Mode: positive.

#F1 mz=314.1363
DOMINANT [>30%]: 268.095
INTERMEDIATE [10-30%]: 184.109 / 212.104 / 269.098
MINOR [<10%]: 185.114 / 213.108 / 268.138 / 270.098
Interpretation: Likely Coumarin 314, CCOC(=O)c1cc2cc3c4c(c2oc1=O)CCCN4CCC3 (C18H19NO4, [M+H]+). Likely class: Coumarins and derivatives. RT = 353 s.
Assigned peaks: 268.095 C16H14NO3+ (C2H6O lost)
Structure candidates for C18H19NO4 [M+H]+, most likely first: 88% Coumarin 314, CCOC(=O)c1cc2cc3c4c(c2oc1=O)CCCN4CCC3; 12% not listed

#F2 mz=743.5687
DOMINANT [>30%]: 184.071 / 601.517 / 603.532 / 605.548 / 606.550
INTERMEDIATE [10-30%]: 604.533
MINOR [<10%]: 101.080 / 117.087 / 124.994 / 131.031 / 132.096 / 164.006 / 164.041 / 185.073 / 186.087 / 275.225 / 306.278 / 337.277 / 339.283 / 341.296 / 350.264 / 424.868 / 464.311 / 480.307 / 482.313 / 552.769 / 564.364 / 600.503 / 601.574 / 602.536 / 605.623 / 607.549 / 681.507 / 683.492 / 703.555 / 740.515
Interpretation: Formula candidates: C41H80N2O7P+ 0.12. RT = 583 s

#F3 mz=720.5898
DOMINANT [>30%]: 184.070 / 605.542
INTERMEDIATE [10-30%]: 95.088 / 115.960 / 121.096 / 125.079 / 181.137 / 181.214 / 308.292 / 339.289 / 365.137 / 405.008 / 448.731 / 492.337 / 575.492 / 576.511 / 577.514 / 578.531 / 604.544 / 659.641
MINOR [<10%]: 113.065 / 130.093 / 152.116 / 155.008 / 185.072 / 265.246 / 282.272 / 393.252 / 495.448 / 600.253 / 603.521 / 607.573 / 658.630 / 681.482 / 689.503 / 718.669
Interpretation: Tentative composition C40H83NO7P+. RT = 649 s

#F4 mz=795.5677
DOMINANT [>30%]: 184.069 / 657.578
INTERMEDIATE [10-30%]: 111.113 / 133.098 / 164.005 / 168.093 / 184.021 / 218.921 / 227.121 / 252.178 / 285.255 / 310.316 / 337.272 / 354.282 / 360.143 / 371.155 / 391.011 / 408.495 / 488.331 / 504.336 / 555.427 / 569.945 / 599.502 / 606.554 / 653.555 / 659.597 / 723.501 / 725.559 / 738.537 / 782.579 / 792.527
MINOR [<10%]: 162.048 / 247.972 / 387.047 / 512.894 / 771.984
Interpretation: Tentative composition C45H81NO8P+. What was isolated is the M+1 isotope of that ion. RT = 491 s

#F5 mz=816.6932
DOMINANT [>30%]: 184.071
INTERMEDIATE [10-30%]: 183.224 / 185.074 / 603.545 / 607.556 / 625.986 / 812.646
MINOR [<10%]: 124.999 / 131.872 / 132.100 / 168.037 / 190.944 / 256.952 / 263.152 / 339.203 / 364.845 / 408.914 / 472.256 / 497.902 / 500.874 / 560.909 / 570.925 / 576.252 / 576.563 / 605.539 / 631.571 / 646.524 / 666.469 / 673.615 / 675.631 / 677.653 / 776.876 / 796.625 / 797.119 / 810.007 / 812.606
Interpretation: Tentative composition C46H95N3O6P+. RT = 414 s.
Assigned peaks: 677.653 C43H85N2O3+ (C3H10NO3P lost); 646.524 C35H73N3O5P+ (C11H22O lost); 603.545 C36H76O4P+; 132.100 C6H14NO2+

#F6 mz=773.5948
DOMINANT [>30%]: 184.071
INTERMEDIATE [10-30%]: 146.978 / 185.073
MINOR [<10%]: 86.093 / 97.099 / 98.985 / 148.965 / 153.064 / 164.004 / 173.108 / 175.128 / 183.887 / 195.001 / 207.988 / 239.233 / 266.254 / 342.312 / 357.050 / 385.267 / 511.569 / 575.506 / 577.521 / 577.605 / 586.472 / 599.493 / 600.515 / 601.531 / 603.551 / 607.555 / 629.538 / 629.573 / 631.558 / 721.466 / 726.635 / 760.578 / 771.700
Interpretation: Tentative composition C43H83NO8P+. What was isolated is the M+1 isotope of that ion. RT = 620 s

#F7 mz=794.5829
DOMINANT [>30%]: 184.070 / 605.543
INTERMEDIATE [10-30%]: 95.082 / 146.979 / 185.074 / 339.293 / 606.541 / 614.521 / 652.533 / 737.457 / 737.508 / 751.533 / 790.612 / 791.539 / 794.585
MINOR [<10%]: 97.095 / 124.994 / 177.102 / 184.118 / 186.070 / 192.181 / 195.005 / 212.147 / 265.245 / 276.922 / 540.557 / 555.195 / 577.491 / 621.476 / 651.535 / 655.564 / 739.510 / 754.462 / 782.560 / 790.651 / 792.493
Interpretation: Tentative composition C42H85NO10P+. This scan alone may not settle the call. RT = 536 s

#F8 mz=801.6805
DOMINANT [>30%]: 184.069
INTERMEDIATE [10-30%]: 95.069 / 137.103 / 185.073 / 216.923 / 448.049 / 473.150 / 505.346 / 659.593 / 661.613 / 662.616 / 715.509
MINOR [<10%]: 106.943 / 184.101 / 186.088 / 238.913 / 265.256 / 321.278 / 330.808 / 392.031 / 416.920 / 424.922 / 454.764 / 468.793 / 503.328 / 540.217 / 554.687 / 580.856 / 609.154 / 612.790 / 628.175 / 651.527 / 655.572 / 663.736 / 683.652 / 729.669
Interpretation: Tentative composition C46H94N2O6P+. RT = 801 s

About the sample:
MS platform: maXis
Preparation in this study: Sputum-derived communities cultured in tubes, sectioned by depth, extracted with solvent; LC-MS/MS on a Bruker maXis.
Sample metadata: run type: standard
Dataset: 3D WinCF Tubes
Repository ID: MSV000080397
